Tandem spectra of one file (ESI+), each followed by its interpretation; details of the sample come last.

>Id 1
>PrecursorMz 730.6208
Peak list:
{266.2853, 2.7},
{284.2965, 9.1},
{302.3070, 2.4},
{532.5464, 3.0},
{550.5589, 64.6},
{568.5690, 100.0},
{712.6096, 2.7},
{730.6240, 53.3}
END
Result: Likely the lipid HexCer 36:0;O2 (C42H83NO8, [M+H]+). (p = 0.81). tR 7.0 min.
Assigned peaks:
  730.6240 = C42H84NO8+ precursor
  568.5690 = C36H74NO3+
  550.5589 = C36H72NO2+

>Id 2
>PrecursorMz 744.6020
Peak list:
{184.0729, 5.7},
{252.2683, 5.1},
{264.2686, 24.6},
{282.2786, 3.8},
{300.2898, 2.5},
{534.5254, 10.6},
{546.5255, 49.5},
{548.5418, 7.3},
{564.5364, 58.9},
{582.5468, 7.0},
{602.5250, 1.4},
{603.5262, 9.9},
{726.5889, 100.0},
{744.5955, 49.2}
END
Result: A weak lead: HexCer 36:1;O3, C42H81NO9, [M+H]+. (p = 0.54). tR 6.6 min.
Assigned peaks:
  744.5955 = C42H82NO9+ precursor
  726.5889 = C42H80NO8+ loss of H2O
  582.5468 = C36H72NO4+
  564.5364 = C36H70NO3+
  548.5418 = C36H70NO2+
  546.5255 = C36H68NO2+
  534.5254 = C35H68NO2+
  264.2686 = C18H34N+
  252.2683 = C17H34N+

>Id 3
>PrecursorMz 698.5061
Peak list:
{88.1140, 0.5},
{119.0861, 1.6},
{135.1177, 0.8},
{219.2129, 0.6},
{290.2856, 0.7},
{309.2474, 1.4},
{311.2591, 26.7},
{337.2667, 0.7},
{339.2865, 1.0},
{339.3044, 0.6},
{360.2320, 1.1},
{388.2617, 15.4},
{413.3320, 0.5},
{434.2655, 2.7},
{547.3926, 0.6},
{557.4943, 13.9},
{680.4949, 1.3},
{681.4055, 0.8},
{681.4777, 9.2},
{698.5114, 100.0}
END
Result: Losses from the precursor: NH3 to 681.4777. Small ions: 119.0861 C9H11+. No formula scored well. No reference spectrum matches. tR 6.2 min.

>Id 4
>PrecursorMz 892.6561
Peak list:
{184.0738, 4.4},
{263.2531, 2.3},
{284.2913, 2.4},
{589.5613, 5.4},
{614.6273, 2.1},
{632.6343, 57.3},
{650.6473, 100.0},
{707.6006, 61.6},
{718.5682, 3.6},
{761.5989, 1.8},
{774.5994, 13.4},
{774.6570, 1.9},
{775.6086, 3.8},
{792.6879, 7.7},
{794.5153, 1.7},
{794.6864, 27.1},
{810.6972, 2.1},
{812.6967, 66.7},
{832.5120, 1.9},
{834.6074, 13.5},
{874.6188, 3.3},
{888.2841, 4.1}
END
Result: A weak lead: SHexCer 42:1;O2, C48H93NO11S, [M+H]+. (p = 0.59). tR 7.0 min.
Assigned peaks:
  834.6074 = C45H88NO10S+ loss of C3H6O
  812.6967 = C48H94NO8+ loss of SO3
  794.6864 = C48H92NO7+ loss of H2O4S
  792.6879 = C45H94NO9+ loss of C3O2S
  650.6473 = C42H84NO3+
  632.6343 = C42H82NO2+

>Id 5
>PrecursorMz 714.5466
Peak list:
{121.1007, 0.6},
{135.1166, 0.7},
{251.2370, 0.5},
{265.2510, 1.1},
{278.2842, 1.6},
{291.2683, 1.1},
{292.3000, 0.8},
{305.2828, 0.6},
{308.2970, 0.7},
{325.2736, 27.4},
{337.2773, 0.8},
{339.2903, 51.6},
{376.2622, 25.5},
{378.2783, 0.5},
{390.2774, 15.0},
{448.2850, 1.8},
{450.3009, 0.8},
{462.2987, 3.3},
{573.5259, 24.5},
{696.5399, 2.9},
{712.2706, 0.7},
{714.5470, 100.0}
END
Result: Tentative composition C40H77NO7P+. tR 6.9 min.
Assigned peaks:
  714.5470 = C40H77NO7P+ precursor
  573.5259 = C38H69O3+
  462.2987 = C23H45NO6P+
  339.2903 = C21H39O3+
  325.2736 = C20H37O3+

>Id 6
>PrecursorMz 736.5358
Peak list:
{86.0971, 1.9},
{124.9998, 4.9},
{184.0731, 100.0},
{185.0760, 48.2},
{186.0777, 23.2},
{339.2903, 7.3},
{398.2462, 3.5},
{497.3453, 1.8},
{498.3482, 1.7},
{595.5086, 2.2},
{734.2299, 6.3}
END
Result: Ion C42H75NO7P+, likely [M+H]+ of C42H74NO7P; structure open. Likely class: Glycerophospholipids. (p = 0.82). tR 6.5 min.
Assigned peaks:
  339.2903 = C21H39O3+
  184.0731 = C5H15NO4P+
  124.9998 = C2H6O4P+

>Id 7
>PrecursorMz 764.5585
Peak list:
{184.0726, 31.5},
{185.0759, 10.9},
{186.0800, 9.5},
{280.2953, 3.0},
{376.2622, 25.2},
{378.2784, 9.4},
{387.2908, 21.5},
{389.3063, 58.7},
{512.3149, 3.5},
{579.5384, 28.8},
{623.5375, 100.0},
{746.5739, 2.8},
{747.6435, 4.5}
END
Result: Composition C44H79NO7P+; not identified further. Likely class: Glycerophospholipids. (p = 0.93). tR 6.9 min.
Assigned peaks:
  579.5384 = C40H69NO+•
  389.3063 = C25H41O3+
  387.2908 = C25H39O3+
  184.0726 = C5H15NO4P+

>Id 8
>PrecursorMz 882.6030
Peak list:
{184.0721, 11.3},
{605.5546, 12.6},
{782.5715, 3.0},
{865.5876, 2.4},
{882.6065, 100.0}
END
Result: Tentative composition C45H89NO13P+. This scan alone may not settle the call. (p = 0.61). tR 6.2 min.
Assigned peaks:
  882.6065 = C45H89NO13P+ precursor
  605.5546 = C42H71NO+•
  184.0721 = C5H15NO4P+

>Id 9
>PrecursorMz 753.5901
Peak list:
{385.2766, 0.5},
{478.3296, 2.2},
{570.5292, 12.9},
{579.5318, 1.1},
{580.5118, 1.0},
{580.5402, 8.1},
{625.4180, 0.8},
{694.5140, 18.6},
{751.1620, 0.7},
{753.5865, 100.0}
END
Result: Ion C41H83N2NaO6P+, likely [M+Na]+ of C41H83N2O6P; structure open. Likely class: Sphingolipids. (p = 0.85). tR 6.6 min.
Assigned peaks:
  753.5865 = C41H83N2NaO6P+ precursor
  694.5140 = C38H74NNaO6P+ loss of C3H9N

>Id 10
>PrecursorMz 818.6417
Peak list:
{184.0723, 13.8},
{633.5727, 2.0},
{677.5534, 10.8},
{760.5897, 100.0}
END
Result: Tentative composition C47H90NNaO6P+. Another ion of the same compound would help confirm this. Some main peaks are unassigned, so the spectrum may be mixed. tR 6.7 min.

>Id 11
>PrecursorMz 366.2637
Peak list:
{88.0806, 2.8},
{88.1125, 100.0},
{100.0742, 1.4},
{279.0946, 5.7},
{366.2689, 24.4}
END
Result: Tentative composition C21H36NO4+. (p = 0.85). tR 6.2 min.
Assigned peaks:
  88.1125 = C5H14N+

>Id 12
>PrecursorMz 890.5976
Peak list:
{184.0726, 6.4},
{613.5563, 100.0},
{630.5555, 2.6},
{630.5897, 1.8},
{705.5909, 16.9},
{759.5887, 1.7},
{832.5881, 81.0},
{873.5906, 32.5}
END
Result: Likely the lipid PS 44:7 (C50H84NO10P, [M+H]+). This scan alone may not settle the call. (p = 0.84). tR 6.2 min.
Assigned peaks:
  873.5906 = C50H84NO9P+•
  613.5563 = C41H73O3+
  184.0726 = C5H15NO4P+

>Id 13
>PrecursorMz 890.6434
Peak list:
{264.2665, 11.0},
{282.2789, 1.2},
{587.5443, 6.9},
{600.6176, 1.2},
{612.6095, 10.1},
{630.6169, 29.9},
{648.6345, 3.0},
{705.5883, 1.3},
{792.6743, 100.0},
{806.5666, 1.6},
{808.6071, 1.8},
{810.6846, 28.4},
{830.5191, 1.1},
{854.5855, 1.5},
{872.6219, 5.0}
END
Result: A weak lead: SHexCer 42:2;O2, C48H91NO11S, [M+H]+. (p = 0.64). tR 6.8 min.
Assigned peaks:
  872.6219 = C48H90NO10S+ loss of H2O
  810.6846 = C48H92NO8+ loss of SO3
  792.6743 = C48H90NO7+ loss of H2O4S
  630.6169 = C42H80NO2+
  587.5443 = C36H75O3S+
  264.2665 = C18H34N+

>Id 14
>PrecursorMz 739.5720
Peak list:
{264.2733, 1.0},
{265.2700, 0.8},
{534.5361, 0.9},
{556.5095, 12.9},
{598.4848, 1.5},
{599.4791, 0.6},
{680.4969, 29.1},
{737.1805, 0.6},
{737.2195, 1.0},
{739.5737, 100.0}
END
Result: Ion C40H81N2NaO6P+, likely [M+Na]+ of C40H81N2O6P; structure open. Likely class: Sphingolipids. (p = 0.88). tR 6.2 min.
Assigned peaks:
  739.5737 = C40H81N2NaO6P+ precursor
  680.4969 = C37H72NNaO6P+ loss of C3H9N

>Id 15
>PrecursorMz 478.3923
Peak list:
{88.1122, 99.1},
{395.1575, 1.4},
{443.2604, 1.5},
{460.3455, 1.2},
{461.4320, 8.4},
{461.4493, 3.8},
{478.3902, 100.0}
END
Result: Composition C29H52NO4+; not identified further. This scan alone may not settle the call. (p = 0.92). tR 6.1 min.
Assigned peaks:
  478.3902 = C29H52NO4+ precursor
  88.1122 = C5H14N+

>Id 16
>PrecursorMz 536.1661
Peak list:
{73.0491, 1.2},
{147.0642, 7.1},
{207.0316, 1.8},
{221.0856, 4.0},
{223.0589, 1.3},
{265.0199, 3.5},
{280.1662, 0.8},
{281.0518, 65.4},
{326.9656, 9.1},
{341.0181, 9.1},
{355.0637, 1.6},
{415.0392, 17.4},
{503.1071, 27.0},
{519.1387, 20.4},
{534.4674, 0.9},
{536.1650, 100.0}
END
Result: Reads as siloxane background ion. (p = 0.95). tR 6.9 min.

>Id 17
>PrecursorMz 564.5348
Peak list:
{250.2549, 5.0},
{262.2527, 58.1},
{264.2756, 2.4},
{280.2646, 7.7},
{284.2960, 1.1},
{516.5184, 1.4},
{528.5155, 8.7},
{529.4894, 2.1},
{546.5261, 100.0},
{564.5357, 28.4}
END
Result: A weak lead: Cer 36:2;O2, C36H69NO3, [M+H]+. (p = 0.58). tR 7.0 min.
Assigned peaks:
  564.5357 = C36H70NO3+ precursor
  546.5261 = C36H68NO2+ loss of H2O
  528.5155 = C36H66NO+ loss of 2 H2O
  280.2646 = C18H34NO+
  262.2527 = C18H32N+

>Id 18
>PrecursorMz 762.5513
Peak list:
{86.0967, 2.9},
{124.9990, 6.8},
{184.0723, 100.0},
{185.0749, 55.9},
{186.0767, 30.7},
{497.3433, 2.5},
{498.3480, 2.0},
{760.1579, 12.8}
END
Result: Tentative composition C44H77NO7P+. Likely class: Glycerophospholipids. (p = 0.78). tR 6.7 min.
Assigned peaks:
  184.0723 = C5H15NO4P+
  124.9990 = C2H6O4P+

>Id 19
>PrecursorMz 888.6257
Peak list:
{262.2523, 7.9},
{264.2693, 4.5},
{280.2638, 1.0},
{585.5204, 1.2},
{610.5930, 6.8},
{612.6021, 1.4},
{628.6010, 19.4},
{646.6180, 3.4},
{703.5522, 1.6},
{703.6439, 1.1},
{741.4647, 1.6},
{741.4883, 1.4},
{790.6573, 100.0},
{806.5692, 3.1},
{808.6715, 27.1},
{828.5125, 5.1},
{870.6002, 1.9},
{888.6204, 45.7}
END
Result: A weak lead: SHexCer 42:3;O2, C48H89NO11S, [M+H]+. (p = 0.99). tR 6.4 min.
Assigned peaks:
  888.6204 = C48H90NO11S+ precursor
  790.6573 = C48H88NO7+ loss of H2O4S
  264.2693 = C18H34N+
  262.2523 = C18H32N+

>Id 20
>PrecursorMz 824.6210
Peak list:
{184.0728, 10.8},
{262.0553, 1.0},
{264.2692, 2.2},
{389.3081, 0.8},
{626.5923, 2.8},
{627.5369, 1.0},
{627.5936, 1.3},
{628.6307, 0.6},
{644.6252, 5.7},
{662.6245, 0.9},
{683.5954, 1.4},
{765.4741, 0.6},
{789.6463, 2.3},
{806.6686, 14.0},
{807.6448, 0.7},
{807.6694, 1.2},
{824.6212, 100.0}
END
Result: Tentative composition C47H87NO8P+. Likely class: Glycerophospholipids. (p = 0.79). tR 7.0 min.
Assigned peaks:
  824.6212 = C47H87NO8P+ precursor
  683.5954 = C45H79O4+
  264.2692 = C18H34N+
  184.0728 = C5H15NO4P+

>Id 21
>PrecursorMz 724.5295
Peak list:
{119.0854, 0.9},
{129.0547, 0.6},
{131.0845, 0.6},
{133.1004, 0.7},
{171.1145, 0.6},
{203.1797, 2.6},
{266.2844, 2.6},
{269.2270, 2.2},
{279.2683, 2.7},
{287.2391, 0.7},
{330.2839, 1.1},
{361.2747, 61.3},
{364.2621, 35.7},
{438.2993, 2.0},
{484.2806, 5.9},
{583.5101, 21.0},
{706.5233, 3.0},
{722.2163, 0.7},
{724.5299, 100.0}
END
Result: A weak lead: PE O-36:5, C41H74NO7P, [M+H]+. (p = 0.59). tR 6.7 min.
Assigned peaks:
  724.5299 = C41H75NO7P+ precursor
  583.5101 = C39H67O3+
  484.2806 = C25H43NO6P+
  361.2747 = C23H37O3+
  279.2683 = C19H35O+
  266.2844 = C18H36N+
  203.1797 = C15H23+

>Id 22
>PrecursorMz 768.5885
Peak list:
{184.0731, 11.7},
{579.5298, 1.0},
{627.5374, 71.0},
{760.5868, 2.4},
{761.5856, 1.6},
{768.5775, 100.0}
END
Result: Ion C44H83NO7P+, likely [M+H]+ of C44H82NO7P; structure open. (p = 0.75). tR 6.7 min.
Assigned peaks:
  627.5374 = C41H71O4+
  184.0731 = C5H15NO4P+

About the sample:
Source: Mus musculus
Sample: material: dorsal root ganglia; treatment: high-fat diet plus streptozotocin; strain: C57BL/6; time: 24 weeks of age
Data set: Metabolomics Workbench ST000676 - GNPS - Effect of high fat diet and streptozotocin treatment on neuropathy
